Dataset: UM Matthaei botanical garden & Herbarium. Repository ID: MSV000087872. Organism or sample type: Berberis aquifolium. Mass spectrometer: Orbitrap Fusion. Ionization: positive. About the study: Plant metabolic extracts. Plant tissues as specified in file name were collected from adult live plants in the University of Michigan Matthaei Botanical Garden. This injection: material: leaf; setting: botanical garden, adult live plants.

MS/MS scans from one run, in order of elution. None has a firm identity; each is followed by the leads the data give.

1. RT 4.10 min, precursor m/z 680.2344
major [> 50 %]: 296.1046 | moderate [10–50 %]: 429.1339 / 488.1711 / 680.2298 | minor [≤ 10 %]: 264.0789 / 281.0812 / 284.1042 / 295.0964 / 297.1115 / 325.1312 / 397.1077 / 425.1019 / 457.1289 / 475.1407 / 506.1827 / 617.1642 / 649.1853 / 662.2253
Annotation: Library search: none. Formula candidates: C35H38NO13+ 0.81. Top candidate: [M+H]+ of C35H37NO13. Assuming C35H38NO13+: fragments: 662.2253 C35H36NO12+, 488.1711 C28H26NO7+, 457.1289 C27H21O7+, 429.1339 C26H21O6+, 425.1019 C26H17O6+, 295.0964 C18H15O4+, 281.0812 C17H13O4+.

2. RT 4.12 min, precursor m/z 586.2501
major [> 50 %]: 209.0811 [C11H13O4+] | moderate [10–50 %]: 177.0549 [C10H9O3+] / 181.0862 [C10H13O3+] | minor [≤ 10 %]: 93.0340 / 121.0652 / 125.0602 / 133.0287 / 147.0445 / 149.0599 [C9H9O2+] / 151.0757 / 153.0913 [C9H13O2+] / 161.0601 [C10H9O2+] / 165.0553 / 179.0708 / 191.0705 [C11H11O3+] / 193.0861 [C11H13O3+]
Annotation: Tentatively Citrusin B, COc1cc(C(O)C(CO)Oc2c(OC)cc(C=CCO)cc2OC)ccc1OC1OC(CO)C(O)C(O)C1O or a related isomer (C27H36O13, [M+NH4]+).
Possible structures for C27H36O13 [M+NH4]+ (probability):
  Citrusin B, COc1cc(C(O)C(CO)Oc2c(OC)cc(C=CCO)cc2OC)ccc1OC1OC(CO)C(O)C(O)C1O: 0.30
  Guaiacylglycerol beta-sinapyl ether 7-O-glucoside, COc1cc(C(OC2OC(CO)C(O)C(O)C2O)C(CO)Oc2c(OC)cc(C=CCO)cc2OC)ccc1O: 0.11
  COc1cc(C(O)C(CO)Oc2c(OC)cc(C=CCOC3OC(CO)C(O)C(O)C3O)cc2OC)ccc1O: 0.03
  not listed: 0.56

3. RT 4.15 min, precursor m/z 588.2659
major [> 50 %]: 211.0966 [C11H15O4+] | moderate [10–50 %]: 181.0497 [C9H9O4+] / 193.0862 [C11H13O3+] | minor [≤ 10 %]: 131.0495 / 151.0756 / 163.0755 [C10H11O2+] / 167.0704 / 179.0704 / 213.1124 / 341.1385 / 361.1636
Annotation: Tentatively COc1cc(C(O)C(CO)Oc2c(OC)cc(CCCO)cc2OC)ccc1OC1OC(CO)C(O)C(O)C1O or a related isomer (C27H38O13, [M+NH4]+). Likely class: Lignan glycosides.

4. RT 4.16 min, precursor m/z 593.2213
major [> 50 %]: 593.2205 [C27H38NaO13+ precursor] | moderate [10–50 %]: 203.0317 [C9H8NaO4+] / 431.1679 [C21H28NaO8+ (loss of C6H10O5)] | minor [≤ 10 %]: 175.0366 [C8H8NaO3+] / 181.0497 [C9H9O4+] / 218.9118 / 219.0631 [C10H12NaO4+] / 234.0865 [C11H15NaO4+•] / 313.9843 / 318.9001 / 337.0886 [C14H18NaO8+] / 338.1020 / 351.1054 [C15H20NaO8+] / 363.1060 [C16H20NaO8+] / 365.1214 [C16H22NaO8+] / 381.1183 [C18H21O9+] / 395.0561 / 413.0687 [C15H18NaO12+ (loss of C12H20O)]
Annotation: Tentatively COc1cc(C(O)C(CO)Oc2c(OC)cc(CCCO)cc2OC)ccc1OC1OC(CO)C(O)C(O)C1O or a related isomer (C27H38O13, [M+Na]+). Likely class: Lignan glycosides.
Possible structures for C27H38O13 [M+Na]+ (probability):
  COc1cc(C(O)C(CO)Oc2c(OC)cc(CCCO)cc2OC)ccc1OC1OC(CO)C(O)C(O)C1O: 0.43
  not listed: 0.57

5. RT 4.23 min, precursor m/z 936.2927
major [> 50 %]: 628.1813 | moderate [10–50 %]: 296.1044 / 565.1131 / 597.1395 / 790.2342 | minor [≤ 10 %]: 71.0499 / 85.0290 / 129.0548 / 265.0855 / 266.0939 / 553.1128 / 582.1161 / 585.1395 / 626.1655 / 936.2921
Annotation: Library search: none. Formula: undetermined. Precursor loses C6H10O4 to 790.2342. Low-mass fragments fit 85.0290 C4H5O2+.

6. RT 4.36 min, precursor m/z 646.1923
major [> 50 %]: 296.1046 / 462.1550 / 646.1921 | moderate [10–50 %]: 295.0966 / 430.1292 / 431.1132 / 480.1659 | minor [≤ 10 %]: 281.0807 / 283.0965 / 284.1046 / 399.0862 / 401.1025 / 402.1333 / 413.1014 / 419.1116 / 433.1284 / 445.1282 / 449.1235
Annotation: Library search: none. Formula candidates: C34H32NO12+ 0.45.

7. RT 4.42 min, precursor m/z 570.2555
major [> 50 %]: 361.1648 [C20H25O6+] | moderate [10–50 %]: 167.0705 [C9H11O3+] / 181.0861 [C10H13O3+] / 189.0912 [C12H13O2+] / 219.1018 [C13H15O3+] / 317.1387 [C18H21O5+] / 343.1543 [C20H23O5+] | minor [≤ 10 %]: 85.0291 / 151.0753 / 175.0757 / 207.1016 [C12H15O3+] / 257.1183 / 285.1125 [C17H17O4+] / 305.1384 / 311.1283 / 315.1230 [C18H19O5+] / 329.1391 / 331.1553 [C19H23O5+]
Annotation: Tentatively COc1cc(C2Oc3c(OC)cc(CCCO)cc3C2COC2OC(CO)C(O)C(O)C2O)cc(OC)c1O or a related isomer (C27H36O12, [M+NH4]+). Likely class: 2-arylbenzofuran flavonoids.

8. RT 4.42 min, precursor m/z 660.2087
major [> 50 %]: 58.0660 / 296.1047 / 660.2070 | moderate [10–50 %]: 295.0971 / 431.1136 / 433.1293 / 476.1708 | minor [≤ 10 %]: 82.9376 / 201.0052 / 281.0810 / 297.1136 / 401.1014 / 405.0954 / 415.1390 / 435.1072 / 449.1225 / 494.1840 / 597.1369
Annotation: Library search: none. Formula candidates: C35H34NO12+ 0.39. Low-mass fragments fit 58.0660 C3H8N+.

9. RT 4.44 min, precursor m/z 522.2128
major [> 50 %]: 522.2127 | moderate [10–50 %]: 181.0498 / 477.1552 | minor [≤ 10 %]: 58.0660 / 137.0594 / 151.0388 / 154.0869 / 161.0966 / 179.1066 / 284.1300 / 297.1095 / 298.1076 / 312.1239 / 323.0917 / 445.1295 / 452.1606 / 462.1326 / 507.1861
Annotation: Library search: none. Formula candidates: C29H32NO8+ 0.76. Top candidate: [M+H]+ of C29H31NO8. Assuming C29H32NO8+: peaks explained: 477.1552 C27H25O8+, 445.1295 C26H21O7+, 323.0917 C19H15O5+, 312.1239 C18H18NO4+, 298.1076 C17H16NO4+, 284.1300 C17H18NO3+, 181.0498 C9H9O4+, 179.1066 C11H15O2+, 161.0966 C11H13O+, 154.0869 C8H12NO2+, 151.0388 C8H7O3+, 137.0594 C8H9O2+, 58.0660 C3H8N+. Precursor loses C2H7N to 477.1552.

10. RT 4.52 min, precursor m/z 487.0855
major [> 50 %]: 487.0853 [C21H20NaO12+ precursor] | moderate [10–50 %]: 185.0423 [C6H10NaO5+] / 325.0322 [C15H10NaO7+ (loss of C6H10O5)] | minor [≤ 10 %]: 86.0970 / 101.0713 / 242.1500 / 243.1338 / 243.1539 / 260.1002 / 260.1605 / 307.2107 / 324.0244 [C15H9NaO7+•]
Annotation: Tentatively Hyperoside, O=c1c(OC2OC(CO)C(O)C(O)C2O)c(-c2ccc(O)c(O)c2)oc2cc(O)cc(O)c12 or a related isomer (C21H20O12, [M+Na]+). Likely class: Flavonoids.
Possible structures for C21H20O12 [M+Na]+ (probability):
  Hyperoside, O=c1c(OC2OC(CO)C(O)C(O)C2O)c(-c2ccc(O)c(O)c2)oc2cc(O)cc(O)c12: 0.65
  Isoquercitroside, O=c1c(OC2OC(C(O)CO)C(O)C2O)c(-c2ccc(O)c(O)c2)oc2cc(O)cc(O)c12: 0.08
  not listed: 0.27

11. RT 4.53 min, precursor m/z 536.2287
major [> 50 %]: 291.1015 [C19H15O3+] / 293.1169 [C19H17O3+] / 295.0970 [C18H15O4+] / 536.2296 [C30H34NO8+ precursor] | moderate [10–50 %]: 167.0705 [C9H11O3+] / 183.0653 [C9H11O4+] / 265.0854 [C17H13O3+] / 267.1015 [C17H15O3+] / 277.0863 [C18H13O3+] / 279.1020 [C18H15O3+] / 283.0970 [C17H15O4+] / 297.1122 [C18H17O4+] / 307.0971 [C19H15O4+] / 326.1382 [C19H20NO4+] / 457.1661 [C28H25O6+ (loss of C2H9NO2)] / 475.1754 [C28H27O7+ (loss of C2H7NO)] / 505.1867 [C29H29O8+ (loss of CH5N)] / 506.2163 [C29H32NO7+ (loss of CH2O)]
Annotation: Best ion formula, uncertain: C30H34NO8+.

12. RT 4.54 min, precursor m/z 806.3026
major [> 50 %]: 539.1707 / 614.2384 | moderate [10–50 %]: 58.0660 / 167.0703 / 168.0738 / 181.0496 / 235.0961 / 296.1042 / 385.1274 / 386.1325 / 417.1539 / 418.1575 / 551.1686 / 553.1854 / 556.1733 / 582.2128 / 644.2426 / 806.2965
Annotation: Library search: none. Formula: undetermined. Low-mass fragments fit 58.0660 C3H8N+.

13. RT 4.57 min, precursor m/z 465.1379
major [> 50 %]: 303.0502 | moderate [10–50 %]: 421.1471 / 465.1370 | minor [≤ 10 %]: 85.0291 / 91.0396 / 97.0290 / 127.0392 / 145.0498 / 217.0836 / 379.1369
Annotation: Best ion formula, uncertain: C20H26NaO11+. This scan alone may not settle the call.

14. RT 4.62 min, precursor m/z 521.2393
major [> 50 %]: 151.0391 [C8H7O3+] | moderate [10–50 %]: 133.1014 [C10H13+] / 137.0963 [C9H13O+] / 169.0497 [C8H9O4+] / 191.1432 [C13H19O+] / 295.0811 [C14H15O7+] / 313.0919 [C14H17O8+] | minor [≤ 10 %]: 85.0291 / 107.0859 / 109.0288 / 121.1014 / 125.0599 / 127.0391 / 135.0805 / 149.1327 / 173.1326 / 181.0495 / 209.1538
Annotation: Likely formula C27H36O10 ([M+H]+, ion C27H37O10+). Likely class: Tannins.
Possible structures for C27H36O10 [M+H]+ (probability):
  COc1cc(C(=O)OCC2OC(OC(C)C=CC3C(C)=CC(=O)CC3(C)C)C(O)C(O)C2O)ccc1O (in silico): 0.16
  not listed: 0.84

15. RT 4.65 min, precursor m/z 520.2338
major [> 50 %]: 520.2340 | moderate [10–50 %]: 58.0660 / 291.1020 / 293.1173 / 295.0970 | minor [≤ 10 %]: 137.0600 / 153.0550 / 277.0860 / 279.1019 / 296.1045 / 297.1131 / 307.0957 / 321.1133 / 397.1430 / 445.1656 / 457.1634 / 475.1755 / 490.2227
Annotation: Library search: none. Formula candidates: C30H34NO7+ 0.63. Top candidate: [M+H]+ of C30H33NO7. Assuming C30H34NO7+: fragments: 490.2227 C29H32NO6+, 475.1755 C28H27O7+, 457.1634 C28H25O6+, 445.1656 C27H25O6+, 321.1133 C20H17O4+, 307.0957 C19H15O4+, 297.1131 C18H17O4+, 295.0970 C18H15O4+, 293.1173 C19H17O3+, 291.1020 C19H15O3+, 279.1019 C18H15O3+, 277.0860 C18H13O3+, 153.0550 C8H9O3+, 137.0600 C8H9O2+, 58.0660 C3H8N+. Precursor loses C2H7N to 475.1755.

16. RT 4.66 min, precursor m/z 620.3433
major [> 50 %]: 233.1174 [C14H17O3+] / 250.1440 [C14H20NO3+] | moderate [10–50 %]: 137.0599 [C8H9O2+] | minor [≤ 10 %]: 97.0654 / 133.1011 / 191.1425
Annotation: Best ion formula, uncertain: C33H50NO10+.

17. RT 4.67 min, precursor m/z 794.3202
major [> 50 %]: 298.0864 [C20H12NO2+] | moderate [10–50 %]: 322.0865 [C22H12NO2+] / 406.1073 [C26H16NO4+] / 424.1181 [C26H18NO5+] / 525.1908 | minor [≤ 10 %]: 133.1014 / 215.9712 / 247.0423 / 262.0652 / 265.0524 / 280.0746 / 304.0750 / 321.1018 / 335.0946 / 348.1020 [C24H14NO2+] / 376.0976 [C25H14NO3+] / 425.1261 / 584.2272
Annotation: Best ion formula, uncertain: C38H52NO17+. This scan alone may not settle the call.

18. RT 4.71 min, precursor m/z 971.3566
major [> 50 %]: 385.1284 [C21H21O7+] / 613.2287 [C32H37O12+] / 775.2817 [C38H47O17+ (loss of C10H12O4)] | moderate [10–50 %]: 167.0704 [C9H11O3+] / 181.0494 [C9H9O4+] / 233.0817 [C13H13O4+] / 235.0970 [C13H15O4+] / 357.1347 [C20H21O6+] / 387.1445 [C21H23O7+] / 417.1563 [C22H25O8+] | minor [≤ 10 %]: 147.0442 / 173.0600 [C11H9O2+] / 179.0703 / 205.0862 [C12H13O3+] / 333.8061 / 583.2192 [C31H35O11+] / 670.3641 / 746.2820
Annotation: Likely formula C48H58O21 ([M+H]+, ion C48H59O21+).

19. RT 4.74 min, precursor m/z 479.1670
major [> 50 %]: 317.1134 [C16H17N2O5+ (loss of C6H10O5)] | moderate [10–50 %]: 85.0291 [C4H5O2+] / 299.1028 [C16H15N2O4+ (loss of C6H12O6)] / 317.0672 [C16H13O7+ (loss of C6H14N2O3)] / 479.1670 [C22H27N2O10+ precursor] | minor [≤ 10 %]: 61.0293 / 69.0343 / 81.0344 / 87.0447 / 91.0395 / 97.0290 [C5H5O2+] / 99.0446 / 109.0290 / 127.0392 [C6H7O3+] / 145.0497 [C6H9O4+]
Annotation: Likely formula C22H26N2O10 ([M+H]+, ion C22H27N2O10+).

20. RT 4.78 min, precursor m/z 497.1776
major [> 50 %]: 335.1239 [C16H19N2O6+ (loss of C6H10O5)] | moderate [10–50 %]: 69.0706 [C5H9+] / 150.0551 [C8H8NO2+] / 218.1177 [C13H16NO2+] / 246.1126 [C14H16NO3+] / 317.1134 [C16H17N2O5+ (loss of C6H12O6)] | minor [≤ 10 %]: 85.0290 / 140.0705 / 202.1234 / 228.1024 / 234.1125 / 272.0914 / 274.1069 / 287.1020 / 289.1184 [C15H17N2O4+] / 299.1024 / 318.0970 / 497.1812 [C22H29N2O11+ precursor]
Annotation: Likely formula C22H28N2O11 ([M+H]+, ion C22H29N2O11+).

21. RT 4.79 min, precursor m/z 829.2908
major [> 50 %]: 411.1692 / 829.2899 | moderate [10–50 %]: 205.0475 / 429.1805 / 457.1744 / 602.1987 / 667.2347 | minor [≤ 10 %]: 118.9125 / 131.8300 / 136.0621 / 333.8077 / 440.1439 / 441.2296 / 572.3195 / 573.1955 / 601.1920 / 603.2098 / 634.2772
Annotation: Ion formula C39H50NaO18+; adduct and structure open. This scan alone may not settle the call.

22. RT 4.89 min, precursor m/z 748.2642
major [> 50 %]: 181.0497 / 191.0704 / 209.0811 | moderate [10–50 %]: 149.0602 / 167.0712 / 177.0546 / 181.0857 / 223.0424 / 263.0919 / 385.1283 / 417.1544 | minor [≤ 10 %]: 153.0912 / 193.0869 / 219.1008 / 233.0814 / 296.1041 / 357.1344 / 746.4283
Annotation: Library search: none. Formula candidates: C32H46NO19+ 0.63. Assuming C32H46NO19+: peaks explained: 417.1544 C22H25O8+, 385.1283 C21H21O7+, 357.1344 C20H21O6+, 263.0919 C14H15O5+, 233.0814 C13H13O4+, 219.1008 C13H15O3+, 209.0811 C11H13O4+, 193.0869 C11H13O3+, 191.0704 C11H11O3+, 181.0857 C10H13O3+, 181.0497 C9H9O4+, 177.0546 C10H9O3+, 167.0712 C9H11O3+, 153.0912 C9H13O2+, 149.0602 C9H9O2+.

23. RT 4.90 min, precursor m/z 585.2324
major [> 50 %]: 359.1490 [C20H23O6+] | moderate [10–50 %]: 151.0391 [C8H7O3+] / 327.1232 [C19H19O5+] / 423.1998 [C22H31O8+ (loss of C9H6O3)] | minor [≤ 10 %]: 151.0764 / 153.0546 [C8H9O3+] / 167.0704 / 181.0501 / 203.0523 / 219.1012 / 249.1124 / 299.1288 / 313.1079 / 331.1555 / 341.1385 / 371.1503 [C21H23O6+] / 372.1543 / 544.0543
Annotation: Likely formula C31H36O11 ([M+H]+, ion C31H37O11+).

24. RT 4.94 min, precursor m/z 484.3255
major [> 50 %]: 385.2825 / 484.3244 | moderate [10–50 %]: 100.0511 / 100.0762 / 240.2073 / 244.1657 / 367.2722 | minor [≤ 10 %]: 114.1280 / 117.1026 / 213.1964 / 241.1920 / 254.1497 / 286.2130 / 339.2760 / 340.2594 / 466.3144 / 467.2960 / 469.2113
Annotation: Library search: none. Formula candidates: C22H42N7O5+ 0.19. Low-mass fragments fit 117.1026 C5H13N2O+, 100.0762 C5H10NO+.

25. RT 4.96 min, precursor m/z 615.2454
major [> 50 %]: 359.1492 [C20H23O6+] | moderate [10–50 %]: 153.0550 [C8H9O3+] / 167.0710 [C9H11O3+] / 181.0506 [C9H9O4+] / 189.0917 [C12H13O2+] / 327.1233 [C19H19O5+] / 329.1397 [C19H21O5+] / 371.1505 [C21H23O6+] | minor [≤ 10 %]: 137.0595 [C8H9O2+] / 151.0396 [C8H7O3+] / 191.0700 [C11H11O3+] / 209.0804 [C11H13O4+] / 225.0750 [C11H13O5+] / 333.7614 / 339.1242 [C20H19O5+] / 341.1392 [C20H21O5+] / 357.1321 [C20H21O6+] / 389.1603 [C21H25O7+]
Annotation: Likely formula C32H38O12 ([M+H]+, ion C32H39O12+).
Possible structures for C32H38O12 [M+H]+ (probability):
  COc1cc(C(=O)C(CO)Oc2c(OC)cc(C3Oc4c(OC)cc(CCCO)cc4C3CO)cc2OC)cc(OC)c1O (in silico): 0.11
  not listed: 0.89
